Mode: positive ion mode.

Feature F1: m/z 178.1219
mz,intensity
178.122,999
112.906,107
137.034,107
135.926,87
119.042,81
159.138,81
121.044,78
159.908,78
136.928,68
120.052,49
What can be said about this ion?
Ion formula probably C11H16NO+. RT 10.1 min.

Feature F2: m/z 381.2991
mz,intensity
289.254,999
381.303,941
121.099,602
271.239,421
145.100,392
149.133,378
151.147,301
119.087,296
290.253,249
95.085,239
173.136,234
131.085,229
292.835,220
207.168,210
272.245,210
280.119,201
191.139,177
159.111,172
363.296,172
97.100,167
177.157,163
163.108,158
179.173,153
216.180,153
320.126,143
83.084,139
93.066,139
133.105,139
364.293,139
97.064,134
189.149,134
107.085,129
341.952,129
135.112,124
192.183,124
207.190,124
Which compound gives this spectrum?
Small ions: 151.147 C11H19+, 131.085 C10H11+, 107.085 C8H11+, 97.100 C7H13+, 95.085 C7H11+, 83.084 C6H11+. No formula scored well. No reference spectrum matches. RT 10.2 min.

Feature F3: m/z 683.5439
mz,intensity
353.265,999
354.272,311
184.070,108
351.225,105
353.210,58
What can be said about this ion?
Ion formula probably C38H76NaO8+. This scan alone may not settle the call. (p = 0.88). RT 10.3 min.

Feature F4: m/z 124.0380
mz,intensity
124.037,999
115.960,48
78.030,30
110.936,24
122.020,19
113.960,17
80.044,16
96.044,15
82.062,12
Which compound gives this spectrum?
Ion formula probably C6H6NO2+. This scan alone may not settle the call. RT 10.2 min.

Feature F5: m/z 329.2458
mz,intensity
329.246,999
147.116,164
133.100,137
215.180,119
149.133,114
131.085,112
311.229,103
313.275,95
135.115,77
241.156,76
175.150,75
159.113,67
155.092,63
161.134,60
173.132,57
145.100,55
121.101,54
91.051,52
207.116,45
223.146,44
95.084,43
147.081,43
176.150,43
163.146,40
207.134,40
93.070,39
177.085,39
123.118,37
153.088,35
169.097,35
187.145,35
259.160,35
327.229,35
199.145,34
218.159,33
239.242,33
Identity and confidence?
Ion formula probably C22H33O2+. RT 10.3 min.

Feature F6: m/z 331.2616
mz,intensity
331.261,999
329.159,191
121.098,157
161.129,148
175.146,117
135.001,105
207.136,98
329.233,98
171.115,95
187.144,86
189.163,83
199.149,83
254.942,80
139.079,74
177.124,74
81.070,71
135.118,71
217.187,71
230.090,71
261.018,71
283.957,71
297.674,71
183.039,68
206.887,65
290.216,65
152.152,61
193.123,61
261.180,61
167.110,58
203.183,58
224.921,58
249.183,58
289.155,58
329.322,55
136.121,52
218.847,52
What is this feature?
Ion formula probably C22H35O2+. RT 10.5 min.

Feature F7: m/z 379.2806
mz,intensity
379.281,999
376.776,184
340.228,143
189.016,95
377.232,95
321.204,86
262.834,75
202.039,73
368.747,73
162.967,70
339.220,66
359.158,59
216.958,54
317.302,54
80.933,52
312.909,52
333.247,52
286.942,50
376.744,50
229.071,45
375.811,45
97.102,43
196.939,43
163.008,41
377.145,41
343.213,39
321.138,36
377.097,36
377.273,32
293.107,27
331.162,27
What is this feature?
Ion formula C21H40NaO4+; adduct and structure open. Another ion of the same compound would help confirm this. RT 10.5 min.

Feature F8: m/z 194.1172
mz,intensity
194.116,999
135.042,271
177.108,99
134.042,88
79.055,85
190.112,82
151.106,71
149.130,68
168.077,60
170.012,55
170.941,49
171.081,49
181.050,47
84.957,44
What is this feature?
Ion formula probably C11H16NO2+. RT 10.4 min.

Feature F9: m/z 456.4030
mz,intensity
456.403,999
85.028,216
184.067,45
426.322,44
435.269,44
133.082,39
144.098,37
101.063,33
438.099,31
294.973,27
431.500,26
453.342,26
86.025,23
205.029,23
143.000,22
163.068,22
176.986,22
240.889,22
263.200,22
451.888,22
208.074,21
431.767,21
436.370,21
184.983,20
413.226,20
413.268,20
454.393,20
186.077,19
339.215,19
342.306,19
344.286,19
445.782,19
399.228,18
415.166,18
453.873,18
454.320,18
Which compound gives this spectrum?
Ion formula probably C27H54NO4+. RT 10.3 min.

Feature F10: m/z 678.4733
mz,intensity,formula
184.072,999,C5H15NO4P+
678.470,757,precursor
Which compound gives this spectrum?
Ion formula probably C35H69NO9P+. This scan alone may not settle the call. (p = 0.86). RT 10.5 min.

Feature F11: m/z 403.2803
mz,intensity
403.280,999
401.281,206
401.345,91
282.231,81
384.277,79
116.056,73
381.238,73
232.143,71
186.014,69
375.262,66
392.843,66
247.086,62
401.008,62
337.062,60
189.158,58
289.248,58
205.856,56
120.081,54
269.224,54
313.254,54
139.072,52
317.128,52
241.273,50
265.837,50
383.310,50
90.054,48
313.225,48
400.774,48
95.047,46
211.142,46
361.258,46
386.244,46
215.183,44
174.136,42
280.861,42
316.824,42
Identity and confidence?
Small ions: 120.081 C8H10N+, 90.054 C3H8NO2+. No formula scored well. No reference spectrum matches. RT 10.2 min.

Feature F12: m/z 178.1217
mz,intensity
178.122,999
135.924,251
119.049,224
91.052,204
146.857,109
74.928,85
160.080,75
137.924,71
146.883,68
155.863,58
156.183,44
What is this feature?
Ion formula C11H16NO+; adduct and structure open. This scan alone may not settle the call. RT 10.6 min.

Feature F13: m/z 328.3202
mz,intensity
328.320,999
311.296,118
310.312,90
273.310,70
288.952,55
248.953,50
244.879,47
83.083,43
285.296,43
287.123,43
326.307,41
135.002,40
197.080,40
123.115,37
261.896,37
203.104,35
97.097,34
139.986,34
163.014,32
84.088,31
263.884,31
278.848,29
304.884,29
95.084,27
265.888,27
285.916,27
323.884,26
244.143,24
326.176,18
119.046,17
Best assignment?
Ion formula C20H42NO2+; adduct and structure open. RT 10.6 min.

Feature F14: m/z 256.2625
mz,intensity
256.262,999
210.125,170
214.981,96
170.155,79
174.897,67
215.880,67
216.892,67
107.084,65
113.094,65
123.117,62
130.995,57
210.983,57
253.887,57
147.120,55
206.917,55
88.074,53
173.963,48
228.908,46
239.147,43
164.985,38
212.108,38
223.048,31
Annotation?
Small ions: 88.074 C4H10NO+. No formula scored well. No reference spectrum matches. RT 10.1 min.

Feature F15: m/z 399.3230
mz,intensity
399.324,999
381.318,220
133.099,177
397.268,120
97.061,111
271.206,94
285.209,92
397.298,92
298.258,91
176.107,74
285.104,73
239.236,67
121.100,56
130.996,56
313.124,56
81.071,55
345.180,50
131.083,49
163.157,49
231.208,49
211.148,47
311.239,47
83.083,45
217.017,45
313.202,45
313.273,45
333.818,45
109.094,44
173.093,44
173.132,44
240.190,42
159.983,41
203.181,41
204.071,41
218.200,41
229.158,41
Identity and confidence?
Ion formula probably C27H43O2+. RT 10.2 min.

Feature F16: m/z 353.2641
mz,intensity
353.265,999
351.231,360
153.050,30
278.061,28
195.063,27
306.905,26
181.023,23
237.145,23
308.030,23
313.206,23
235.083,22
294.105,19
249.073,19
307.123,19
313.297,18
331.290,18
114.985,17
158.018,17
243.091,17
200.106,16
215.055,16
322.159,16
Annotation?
Ion formula C19H38NaO4+; adduct and structure open. Another ion of the same compound would help confirm this. RT 10.3 min.

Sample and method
Species: Mus musculus
MS platform: maXis
Data set: CalTech murine model autism study
Accession: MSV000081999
